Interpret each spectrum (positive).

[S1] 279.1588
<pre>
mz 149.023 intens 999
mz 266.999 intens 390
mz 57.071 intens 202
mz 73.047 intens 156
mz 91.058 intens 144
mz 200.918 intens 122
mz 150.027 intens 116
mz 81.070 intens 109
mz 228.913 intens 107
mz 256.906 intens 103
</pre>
Likely formula C16H22O4 ([M+H]+, ion C16H23O4+). tR 857 s.
Ranked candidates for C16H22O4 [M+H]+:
  Dibutyl phthalate, CCCCOC(=O)c1ccccc1C(=O)OCCCC (0.14)
  Diisobutyl phthalate, CC(C)COC(=O)c1ccccc1C(=O)OCC(C)C (0.05)
  Octyl hydrogen phthalate, CCCCCCCCOC(=O)c1ccccc1C(=O)O (0.04)
  not listed (0.77)
Peaks:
  57.071 = C4H9+
  81.070 = C6H9+
  149.023 = C8H5O3+

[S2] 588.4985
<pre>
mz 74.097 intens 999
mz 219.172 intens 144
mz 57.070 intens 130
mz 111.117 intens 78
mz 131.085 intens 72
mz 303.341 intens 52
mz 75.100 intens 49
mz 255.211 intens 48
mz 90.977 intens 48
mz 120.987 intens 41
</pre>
Candidate ion formulas, none certain: C37H66NO4+ 0.80. If C37H66NO4+: assigned ions: 255.211 C19H27+, 131.085 C10H11+, 111.117 C8H15+, 57.070 C4H9+. tR 704 s.

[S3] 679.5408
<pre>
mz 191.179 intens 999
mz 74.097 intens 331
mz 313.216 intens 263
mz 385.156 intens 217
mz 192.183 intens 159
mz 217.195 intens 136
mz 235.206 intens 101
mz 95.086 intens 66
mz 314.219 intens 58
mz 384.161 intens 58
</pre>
By mass alone: 95.086 C7H11+, 74.097 C4H12N+. Candidate ion formulas, none certain: C43H71N2O4+ 0.48. tR 673 s.

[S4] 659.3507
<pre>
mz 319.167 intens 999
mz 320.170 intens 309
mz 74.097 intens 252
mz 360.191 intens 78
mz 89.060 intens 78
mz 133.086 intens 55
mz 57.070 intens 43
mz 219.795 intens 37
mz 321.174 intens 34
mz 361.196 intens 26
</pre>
By mass alone: 133.086 C6H13O3+, 89.060 C4H9O2+, 74.097 C4H12N+. tR 666 s.

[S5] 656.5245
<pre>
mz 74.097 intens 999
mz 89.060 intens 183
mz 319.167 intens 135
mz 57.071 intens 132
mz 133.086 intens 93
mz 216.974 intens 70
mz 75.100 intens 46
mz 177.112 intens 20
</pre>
Ion formula probably C41H70NO5+. tR 683 s.
Peaks:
  57.071 = C4H9+
  74.097 = C4H12N+

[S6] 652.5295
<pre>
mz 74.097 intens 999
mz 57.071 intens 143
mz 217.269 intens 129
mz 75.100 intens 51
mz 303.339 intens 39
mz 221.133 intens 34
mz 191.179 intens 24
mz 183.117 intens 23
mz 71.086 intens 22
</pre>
By mass alone: 74.097 C4H12N+. Candidate ion formulas, none certain: C42H70NO4+ 0.55. tR 682 s.

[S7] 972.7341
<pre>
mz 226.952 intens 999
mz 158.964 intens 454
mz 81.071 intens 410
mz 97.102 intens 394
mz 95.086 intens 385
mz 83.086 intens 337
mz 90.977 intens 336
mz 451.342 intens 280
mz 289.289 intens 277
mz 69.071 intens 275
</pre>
By mass alone: 97.102 C7H13+, 95.086 C7H11+, 83.086 C6H11+. tR 717 s.

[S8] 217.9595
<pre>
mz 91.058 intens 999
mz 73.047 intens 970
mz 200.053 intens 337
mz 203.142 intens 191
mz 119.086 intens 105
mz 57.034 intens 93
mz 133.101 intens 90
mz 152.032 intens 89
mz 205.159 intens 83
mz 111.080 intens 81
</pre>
No annotation. tR 916 s.

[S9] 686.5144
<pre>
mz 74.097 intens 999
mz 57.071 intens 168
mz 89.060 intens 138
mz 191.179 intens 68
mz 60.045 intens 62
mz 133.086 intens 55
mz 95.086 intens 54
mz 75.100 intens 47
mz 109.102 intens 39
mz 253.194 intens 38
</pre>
By mass alone: 133.086 C6H13O3+, 95.086 C7H11+, 89.060 C4H9O2+, 74.097 C4H12N+. Candidate ion formulas, none certain: C45H68NO4+ 0.48. tR 690 s.

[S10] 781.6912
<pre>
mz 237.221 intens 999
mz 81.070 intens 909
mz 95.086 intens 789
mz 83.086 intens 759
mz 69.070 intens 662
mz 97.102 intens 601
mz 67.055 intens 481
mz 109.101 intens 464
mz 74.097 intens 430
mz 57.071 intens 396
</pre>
By mass alone: 109.101 C8H13+, 97.102 C7H13+, 95.086 C7H11+, 83.086 C6H11+, 81.070 C6H9+, 74.097 C4H12N+. tR 722 s.

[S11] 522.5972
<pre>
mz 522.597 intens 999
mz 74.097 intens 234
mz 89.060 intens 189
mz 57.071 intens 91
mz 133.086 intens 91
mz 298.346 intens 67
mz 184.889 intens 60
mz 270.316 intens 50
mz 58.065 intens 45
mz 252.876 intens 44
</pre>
Ion formula C36H76N+; adduct and structure open. tR 812 s.

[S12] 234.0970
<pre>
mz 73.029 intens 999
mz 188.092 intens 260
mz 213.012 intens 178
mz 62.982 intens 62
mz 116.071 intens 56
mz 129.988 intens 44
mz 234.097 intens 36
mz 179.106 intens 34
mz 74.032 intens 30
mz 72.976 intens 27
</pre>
Neutral losses: CH2O2 to 188.092. Candidate ion formulas, none certain: C9H16NO6+ 0.94. Top candidate: [M+H]+ of C9H15NO6. If C9H16NO6+: peaks explained: 188.092 C8H14NO4+, 116.071 C5H10NO2+, 73.029 C3H5O2+. tR 709 s.

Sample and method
Source given for the study: environmental samples
Instrument: Q Exactive HF
Preparation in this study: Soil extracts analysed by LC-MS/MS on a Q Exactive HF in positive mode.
Sample: method: positive mode LC-MS/MS, Q Exactive HF; material: forest soil; setting: forest
Data set: Tuebingen Forest Soil Meta-Metabolome
Keywords: Soil, Meta-Metabolome
Accession: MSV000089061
